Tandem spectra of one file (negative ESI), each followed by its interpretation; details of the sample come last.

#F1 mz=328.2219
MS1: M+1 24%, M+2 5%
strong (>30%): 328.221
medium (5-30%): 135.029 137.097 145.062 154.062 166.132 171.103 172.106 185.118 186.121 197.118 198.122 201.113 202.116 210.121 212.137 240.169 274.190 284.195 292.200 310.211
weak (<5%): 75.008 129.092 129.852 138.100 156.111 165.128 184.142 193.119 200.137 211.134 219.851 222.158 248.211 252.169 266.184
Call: Ion formula C18H31O5-; adduct and structure open. The selected precursor is its M+1 isotope peak. RT = 0.8 min Energy setting: 30.

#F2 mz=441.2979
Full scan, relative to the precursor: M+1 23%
strong (>30%): 126.905 127.051 [C5H7N2O2-] 145.062 [C5H9N2O3-] 441.297 [precursor]
medium (5-30%): 128.035 [C5H6NO3-] 249.197 [C15H25N2O- loss of C8H16O5] 267.208 [C15H27N2O2- loss of C8H14O4] 423.287 [C23H39N2O5- loss of H2O]
weak (<5%): 109.040 129.092 154.062 167.035 267.172 329.234 343.276 361.285 379.297
Call: Likely formula C23H42N2O6 ([M-H]-, ion C23H41N2O6-). RT = 0.8 min Energy setting: 30.

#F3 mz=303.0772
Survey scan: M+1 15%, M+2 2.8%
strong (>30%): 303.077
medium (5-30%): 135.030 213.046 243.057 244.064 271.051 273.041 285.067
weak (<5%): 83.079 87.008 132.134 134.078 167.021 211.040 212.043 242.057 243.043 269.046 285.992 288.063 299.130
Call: Tentative formulas, best first: C9H21O7P2-, score 0.63; C10H15N4O5S-, score 0.37. The first would be C9H22O7P2 as [M-H]-. If C9H21O7P2-: main product ions: 285.067 C9H19O6P2-, 271.051 C8H17O6P2-, 243.057 C7H17O5P2-, 213.046 C6H15O4P2-, 87.008 C3H3O3-. Neutral losses: H2O to 285.067, CH4O to 271.051, C2H4O2 to 243.057. RT = 0.8 min Energy setting: 30.

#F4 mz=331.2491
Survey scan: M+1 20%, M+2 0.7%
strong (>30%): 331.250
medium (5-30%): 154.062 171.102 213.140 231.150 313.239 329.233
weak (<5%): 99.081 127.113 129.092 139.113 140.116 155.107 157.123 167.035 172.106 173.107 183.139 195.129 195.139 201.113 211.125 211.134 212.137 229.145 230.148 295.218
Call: Likely formula C18H36O5 ([M-H]-, ion C18H35O5-). RT = 0.8 min Energy setting: 30.

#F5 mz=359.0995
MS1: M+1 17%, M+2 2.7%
strong (>30%): 151.040 [C8H7O3-]
weak (<5%): 136.016
Call: [M+HCOO]- of C14H18O8; a weak lead is COC(=O)c1ccc(OC2OC(CO)C(O)C(O)C2O)cc1 or something close to it. Likely class: Organooxygen compounds. RT = 0.8 min Energy setting: 30.
Candidates for C14H18O8 [M+HCOO]-, with the chance of each: COC(=O)c1ccc(OC2OC(CO)C(O)C(O)C2O)cc1: 51%; COC(=O)c1cccc(OC2OC(CO)C(O)C(O)C2O)c1: 3%; other: 46%

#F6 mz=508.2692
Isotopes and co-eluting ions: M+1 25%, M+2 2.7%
strong (>30%): 311.223 [C18H31O4- loss of C5H12NO5P]
medium (5-30%): 135.030 [C4H7O5-] 171.103 [C9H15O3-] 194.082 [C10H12NO3-] 196.038 [C5H11NO5P-] 211.134 [C12H19O3-] 293.212 [C18H29O3-] 424.291 508.267 [precursor]
weak (<5%): 75.008 104.035 139.112 154.062 177.021 214.049 [C5H13NO6P-] 311.202 316.743 319.897 373.965 387.442 408.332 420.337
Call: Tentatively the lipid LPE 18:2;O2 (C23H44NO9P, [M-H]-). RT = 0.8 min Energy setting: 30.

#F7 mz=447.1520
strong (>30%): 133.050 [C5H9O4-]
medium (5-30%): 89.024 [C3H5O3-] 105.019 [C3H5O4-] 131.071 [C6H11O3-] 133.014 [C4H5O5-] 155.108 [C9H15O2-] 209.118 [C12H17O3-] 327.218
weak (<5%): 132.075 230.773 334.213 356.244 380.000 435.962
Call: Tentative composition C19H27O12-. The spectrum may be mixed. RT = 0.8 min Energy setting: 30.

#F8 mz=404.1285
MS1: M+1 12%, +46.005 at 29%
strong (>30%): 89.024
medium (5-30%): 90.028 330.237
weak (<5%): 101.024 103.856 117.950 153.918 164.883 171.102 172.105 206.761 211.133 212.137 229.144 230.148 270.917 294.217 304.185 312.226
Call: Ion formula C17H23O11-; adduct and structure open. The selected precursor is its M+1 isotope peak. RT = 0.8 min Energy setting: 30.

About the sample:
Species: Helicoverpa armigera
MS platform: Thermo Fusion Tribrid Orbitrap
Sample: treatment: artificial diet with rCanPI-7 protease inhibitor; time: early response (0.5-6 h); method: negative mode; medium: artificial diet; material: whole larvae; chromatography: Reversed phase; ACQUITY UPLC HSS T3 (100 x 2.1mm,1.8um)
Dataset: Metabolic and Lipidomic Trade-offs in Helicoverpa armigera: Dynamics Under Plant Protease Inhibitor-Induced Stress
